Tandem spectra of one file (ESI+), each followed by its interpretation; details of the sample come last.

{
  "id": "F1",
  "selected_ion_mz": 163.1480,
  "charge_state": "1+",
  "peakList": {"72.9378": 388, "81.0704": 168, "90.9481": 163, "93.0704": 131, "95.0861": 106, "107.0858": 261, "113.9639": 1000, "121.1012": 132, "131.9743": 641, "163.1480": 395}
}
Composition C12H19+; not identified further. A better scan would help confirm this. Much of the strong signal is not assigned to this ion. Elutes at 467 s.

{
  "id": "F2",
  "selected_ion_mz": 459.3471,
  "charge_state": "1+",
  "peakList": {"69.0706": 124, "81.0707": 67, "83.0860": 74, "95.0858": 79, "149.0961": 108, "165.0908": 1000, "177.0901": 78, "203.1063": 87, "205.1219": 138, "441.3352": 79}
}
Ion C29H47O4+, likely [M+H]+ of C29H46O4; structure open. Likely class: Prenol lipids. Elutes at 469 s.
Peak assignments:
69.0706 C5H9+
81.0707 C6H9+
83.0860 C6H11+
95.0858 C7H11+
149.0961 C10H13O+
165.0908 C10H13O2+
203.1063 C13H15O2+
205.1219 C13H17O2+
Possible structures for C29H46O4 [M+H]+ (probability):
CC(=CCCC(C)CCCC(C)CCCC1(C)CCc2c(C)c(O)c(C)c(C)c2O1)C(=O)O (in silico), p=0.09
Cc1c(C)c2c(c(C=O)c1O)CCC(C)(C(=O)CCC(C)CCCC(C)CCCC(C)C)O2, p=0.07
Cc1c(C)c2c(c(C)c1OCCCCC(=O)O)CCC(C)(C=CCC(C)CCCC(C)C)O2, p=0.04
none of these, p=0.80

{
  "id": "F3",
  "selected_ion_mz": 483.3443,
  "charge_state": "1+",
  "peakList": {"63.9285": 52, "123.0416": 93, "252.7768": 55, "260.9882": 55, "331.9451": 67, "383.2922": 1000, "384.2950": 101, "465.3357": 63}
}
Formula candidates: C29H48NaO4+ (score 0.36, explains 55%). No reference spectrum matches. Elutes at 472 s.

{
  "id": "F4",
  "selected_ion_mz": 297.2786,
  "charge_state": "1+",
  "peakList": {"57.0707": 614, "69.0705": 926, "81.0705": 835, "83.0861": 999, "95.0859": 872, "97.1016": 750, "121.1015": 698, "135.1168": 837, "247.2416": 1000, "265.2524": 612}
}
A weak lead: FA 18:1 methyl ester, C19H36O2, [M+H]+. Elutes at 473 s.
Peak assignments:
57.0707 C4H9+
69.0705 C5H9+
81.0705 C6H9+
83.0861 C6H11+
95.0859 C7H11+
97.1016 C7H13+
121.1015 C9H13+ (C10H24O2 lost)
135.1168 C10H15+ (C9H22O2 lost)
247.2416 C18H31+ (CH6O2 lost)
265.2524 C18H33O+ (CH4O lost)

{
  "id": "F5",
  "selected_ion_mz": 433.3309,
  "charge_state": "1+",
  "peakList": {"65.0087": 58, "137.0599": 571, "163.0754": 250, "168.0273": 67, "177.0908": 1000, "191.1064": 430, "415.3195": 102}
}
Tentatively Cc1cc(O)cc2c1OC(C)(CCCC(C)CCCC(C)CCCC(C)C(=O)O)CC2 or a related isomer (C27H44O4, [M+H]+). Likely class: Prenol lipids. Elutes at 475 s.
Peak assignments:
137.0599 C8H9O2+
163.0754 C10H11O2+
177.0908 C11H13O2+
191.1064 C12H15O2+
Possible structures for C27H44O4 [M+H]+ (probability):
Cc1cc(O)cc2c1OC(C)(CCCC(C)CCCC(C)CCCC(C)C(=O)O)CC2, p=0.70
none of these, p=0.30

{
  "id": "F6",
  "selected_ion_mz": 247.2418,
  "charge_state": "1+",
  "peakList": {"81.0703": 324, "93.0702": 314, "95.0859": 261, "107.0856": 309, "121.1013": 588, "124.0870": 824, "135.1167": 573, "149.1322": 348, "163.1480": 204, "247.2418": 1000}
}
Composition C18H31+; not identified further. Elutes at 475 s.
Peak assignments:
81.0703 C6H9+ (C12H22 lost)
93.0702 C7H9+ (C11H22 lost)
95.0859 C7H11+ (C11H20 lost)
107.0856 C8H11+ (C10H20 lost)
121.1013 C9H13+ (C9H18 lost)
135.1167 C10H15+ (C8H16 lost)
149.1322 C11H17+ (C7H14 lost)
163.1480 C12H19+ (C6H12 lost)
247.2418 precursor

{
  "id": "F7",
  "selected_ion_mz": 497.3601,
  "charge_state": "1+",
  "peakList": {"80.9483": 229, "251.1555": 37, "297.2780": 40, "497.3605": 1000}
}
Composition C30H50NaO4+; not identified further. This ion alone may not settle the call. Elutes at 476 s.

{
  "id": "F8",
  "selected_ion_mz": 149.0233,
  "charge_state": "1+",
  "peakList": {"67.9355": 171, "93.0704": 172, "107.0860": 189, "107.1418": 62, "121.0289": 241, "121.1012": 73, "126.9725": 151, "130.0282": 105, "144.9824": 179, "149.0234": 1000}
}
Tentative composition C8H5O3+. Elutes at 479 s.

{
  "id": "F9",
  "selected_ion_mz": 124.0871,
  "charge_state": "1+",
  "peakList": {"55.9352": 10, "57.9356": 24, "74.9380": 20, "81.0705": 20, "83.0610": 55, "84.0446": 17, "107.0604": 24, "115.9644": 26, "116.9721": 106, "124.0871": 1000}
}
Composition C6H10N3+; not identified further. Elutes at 480 s.

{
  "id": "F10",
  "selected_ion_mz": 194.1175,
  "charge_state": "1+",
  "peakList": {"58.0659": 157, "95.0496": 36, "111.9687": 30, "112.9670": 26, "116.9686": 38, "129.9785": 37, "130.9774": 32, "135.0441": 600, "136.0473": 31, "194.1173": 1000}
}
[M]+ of C11H16NO2; best candidate, uncertain: (4-carboxyphenyl)methyl-trimethylazanium, C[N+](C)(C)Cc1ccc(C(=O)O)cc1. Elutes at 483 s.
Peak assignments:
58.0659 C3H8N+ (C8H8O2 lost)
95.0496 C6H7O+ (C5H9NO lost)
135.0441 C8H7O2+ (C3H9N lost)
194.1173 precursor
Possible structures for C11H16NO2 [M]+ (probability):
(4-carboxyphenyl)methyl-trimethylazanium, C[N+](C)(C)Cc1ccc(C(=O)O)cc1, p=0.57
(3-carboxyphenyl)methyl-trimethylazanium, C[N+](C)(C)Cc1cccc(C(=O)O)c1, p=0.06
none of these, p=0.37

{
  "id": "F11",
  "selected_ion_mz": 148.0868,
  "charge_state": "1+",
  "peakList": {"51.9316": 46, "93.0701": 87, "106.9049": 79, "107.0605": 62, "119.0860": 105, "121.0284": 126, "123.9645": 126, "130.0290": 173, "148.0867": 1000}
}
Tentative composition C8H10N3+. Elutes at 485 s.

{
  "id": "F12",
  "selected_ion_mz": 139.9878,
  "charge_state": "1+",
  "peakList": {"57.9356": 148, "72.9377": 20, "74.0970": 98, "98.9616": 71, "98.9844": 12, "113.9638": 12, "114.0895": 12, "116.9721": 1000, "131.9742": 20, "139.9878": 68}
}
Likely inorganic or metal-containing ion. Elutes at 486 s.

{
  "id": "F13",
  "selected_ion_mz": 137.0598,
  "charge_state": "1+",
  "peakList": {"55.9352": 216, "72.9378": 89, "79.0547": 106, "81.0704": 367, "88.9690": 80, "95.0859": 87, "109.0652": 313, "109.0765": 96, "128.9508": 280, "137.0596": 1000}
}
Composition C8H9O2+; not identified further. Elutes at 489 s.

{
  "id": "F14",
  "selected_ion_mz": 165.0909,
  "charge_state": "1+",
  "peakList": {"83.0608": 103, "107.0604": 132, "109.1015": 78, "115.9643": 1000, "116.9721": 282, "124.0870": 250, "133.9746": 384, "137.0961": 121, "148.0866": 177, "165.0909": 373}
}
Tentative composition C10H13O2+. Much of the strong signal is not assigned to this ion. Elutes at 491 s.

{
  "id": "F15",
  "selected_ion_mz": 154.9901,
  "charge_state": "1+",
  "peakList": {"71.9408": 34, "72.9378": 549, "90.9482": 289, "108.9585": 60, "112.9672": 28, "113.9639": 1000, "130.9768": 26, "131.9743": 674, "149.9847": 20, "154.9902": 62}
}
Likely inorganic or metal-containing ion. Elutes at 493 s.

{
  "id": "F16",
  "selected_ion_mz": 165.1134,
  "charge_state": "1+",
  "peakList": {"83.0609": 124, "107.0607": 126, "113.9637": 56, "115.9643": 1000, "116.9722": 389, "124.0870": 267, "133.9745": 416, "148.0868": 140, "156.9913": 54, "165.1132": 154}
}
Tentative composition C8H13N4+. A better scan would help confirm this. Much of the strong signal is not assigned to this ion. Elutes at 494 s.

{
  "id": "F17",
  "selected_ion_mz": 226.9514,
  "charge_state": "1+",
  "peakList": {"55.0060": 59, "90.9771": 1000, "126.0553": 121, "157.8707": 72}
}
Likely inorganic or metal-containing ion. Elutes at 494 s.

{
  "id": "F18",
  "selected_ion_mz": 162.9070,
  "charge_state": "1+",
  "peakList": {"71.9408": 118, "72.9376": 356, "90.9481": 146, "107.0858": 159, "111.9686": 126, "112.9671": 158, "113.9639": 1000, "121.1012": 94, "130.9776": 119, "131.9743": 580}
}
Likely inorganic or metal-containing ion. Elutes at 495 s.

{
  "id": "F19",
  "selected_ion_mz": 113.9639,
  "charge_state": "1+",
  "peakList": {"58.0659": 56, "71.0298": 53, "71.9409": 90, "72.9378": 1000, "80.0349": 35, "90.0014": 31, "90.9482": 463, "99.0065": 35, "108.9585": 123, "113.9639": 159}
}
Likely iron adduct ion: FeC2H4NO+. Elutes at 498 s.

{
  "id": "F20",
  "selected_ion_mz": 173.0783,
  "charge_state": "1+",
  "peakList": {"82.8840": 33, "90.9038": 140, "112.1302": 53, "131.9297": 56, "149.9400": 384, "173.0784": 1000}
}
Likely inorganic or metal-containing ion. A better scan would help confirm this. Elutes at 505 s.

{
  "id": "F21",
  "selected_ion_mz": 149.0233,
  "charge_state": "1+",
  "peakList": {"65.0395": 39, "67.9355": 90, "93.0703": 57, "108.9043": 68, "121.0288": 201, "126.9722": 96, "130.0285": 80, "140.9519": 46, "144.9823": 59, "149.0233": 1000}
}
Composition C8H5O3+; not identified further. A better scan would help confirm this. Elutes at 510 s.

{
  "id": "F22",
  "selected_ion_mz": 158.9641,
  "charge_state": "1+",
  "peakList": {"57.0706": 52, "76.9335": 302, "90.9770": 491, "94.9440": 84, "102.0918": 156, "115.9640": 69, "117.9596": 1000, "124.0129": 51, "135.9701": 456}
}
Likely inorganic or metal-containing ion. Elutes at 512 s.

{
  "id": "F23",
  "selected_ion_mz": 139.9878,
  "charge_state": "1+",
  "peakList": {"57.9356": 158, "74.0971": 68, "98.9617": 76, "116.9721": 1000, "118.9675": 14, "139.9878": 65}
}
Likely inorganic or metal-containing ion. Elutes at 516 s.

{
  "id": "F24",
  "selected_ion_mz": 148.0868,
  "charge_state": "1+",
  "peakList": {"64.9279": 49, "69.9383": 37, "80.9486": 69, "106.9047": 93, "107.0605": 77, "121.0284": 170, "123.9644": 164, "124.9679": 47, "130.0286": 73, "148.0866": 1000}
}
Tentative composition C8H10N3+. Elutes at 518 s.

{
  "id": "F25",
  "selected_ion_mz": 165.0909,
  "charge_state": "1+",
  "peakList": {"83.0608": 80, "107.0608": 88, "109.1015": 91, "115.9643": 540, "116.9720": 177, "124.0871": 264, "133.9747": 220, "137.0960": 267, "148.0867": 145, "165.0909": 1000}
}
Tentative composition C10H13O2+. Elutes at 522 s.

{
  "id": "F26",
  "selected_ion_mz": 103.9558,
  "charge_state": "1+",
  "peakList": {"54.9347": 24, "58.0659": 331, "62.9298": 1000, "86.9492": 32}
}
Likely inorganic or metal-containing ion. A better scan would help confirm this. Elutes at 523 s.

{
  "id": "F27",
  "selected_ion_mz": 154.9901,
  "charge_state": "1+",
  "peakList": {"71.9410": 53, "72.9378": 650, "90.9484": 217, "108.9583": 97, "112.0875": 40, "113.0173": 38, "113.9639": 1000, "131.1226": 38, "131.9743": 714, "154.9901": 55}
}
Likely inorganic or metal-containing ion. Elutes at 524 s.

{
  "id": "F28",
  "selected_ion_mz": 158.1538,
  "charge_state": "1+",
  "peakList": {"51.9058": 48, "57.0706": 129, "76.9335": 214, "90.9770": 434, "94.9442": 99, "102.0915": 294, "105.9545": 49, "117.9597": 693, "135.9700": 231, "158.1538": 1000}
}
Ion C9H20NO+, likely [M+H]+ of C9H19NO; structure open. Elutes at 524 s.

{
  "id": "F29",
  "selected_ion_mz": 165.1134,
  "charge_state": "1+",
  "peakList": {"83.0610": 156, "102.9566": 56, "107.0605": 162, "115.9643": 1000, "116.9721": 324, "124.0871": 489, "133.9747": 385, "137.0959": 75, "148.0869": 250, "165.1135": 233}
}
Tentative composition C8H13N4+. Much of the strong signal is not assigned to this ion. Elutes at 525 s.

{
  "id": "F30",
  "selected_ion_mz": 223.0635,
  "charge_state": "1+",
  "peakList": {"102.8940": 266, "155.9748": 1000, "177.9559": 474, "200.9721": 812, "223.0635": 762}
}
Likely metal adduct ion. Elutes at 528 s.

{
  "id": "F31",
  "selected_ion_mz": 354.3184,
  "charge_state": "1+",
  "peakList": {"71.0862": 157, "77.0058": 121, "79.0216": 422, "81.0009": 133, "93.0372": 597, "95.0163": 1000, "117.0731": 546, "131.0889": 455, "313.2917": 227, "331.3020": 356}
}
No formula scored well. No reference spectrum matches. Elutes at 529 s.

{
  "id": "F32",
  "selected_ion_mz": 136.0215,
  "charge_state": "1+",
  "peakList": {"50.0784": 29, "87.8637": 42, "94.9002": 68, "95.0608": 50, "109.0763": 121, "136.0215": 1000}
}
No formula scored well. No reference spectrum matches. Elutes at 530 s.

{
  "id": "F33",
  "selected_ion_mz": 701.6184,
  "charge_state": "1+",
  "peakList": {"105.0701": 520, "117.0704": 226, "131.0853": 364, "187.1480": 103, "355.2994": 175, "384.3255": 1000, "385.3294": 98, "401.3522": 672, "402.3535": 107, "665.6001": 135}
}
Tentatively CCCCCCC(O)CCCCCCCCCCC(=O)NCc1cccc(CNC(=O)CCCCCCCCCCC(O)CCCCCC)c1 or a related isomer (C44H80N2O4, [M+H]+). Elutes at 532 s.
Peak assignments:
105.0701 C8H9+
117.0704 C9H9+
131.0853 C10H11+
187.1480 C14H19+
355.2994 C25H39O+
384.3255 C26H42NO+
401.3522 C26H45N2O+
665.6001 C44H77N2O2+ (2 H2O lost)
Possible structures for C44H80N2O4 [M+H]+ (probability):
CCCCCCC(O)CCCCCCCCCCC(=O)NCc1cccc(CNC(=O)CCCCCCCCCCC(O)CCCCCC)c1, p=0.51
none of these, p=0.49

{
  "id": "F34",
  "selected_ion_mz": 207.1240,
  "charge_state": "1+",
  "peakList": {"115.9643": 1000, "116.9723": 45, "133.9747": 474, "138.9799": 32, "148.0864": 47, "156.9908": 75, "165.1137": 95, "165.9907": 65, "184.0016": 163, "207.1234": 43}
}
Composition C10H15N4O+; not identified further. This ion alone may not settle the call. Much of the strong signal is not assigned to this ion. Elutes at 534 s.

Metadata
Organism: Rattus norvegicus
Mass spectrometer: Q Exactive
Latitude and longitude as deposited: 42.06 N, 87.67 W
Time: time point 3
Treatment: control diet
Strain: Sprague Dawley
Material: feces
Method: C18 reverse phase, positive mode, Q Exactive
Sleep: ad libitum
Extract: methanol-water methanol-water (1:1)
Dataset: ONR Primary - Stool and Plasma
Repository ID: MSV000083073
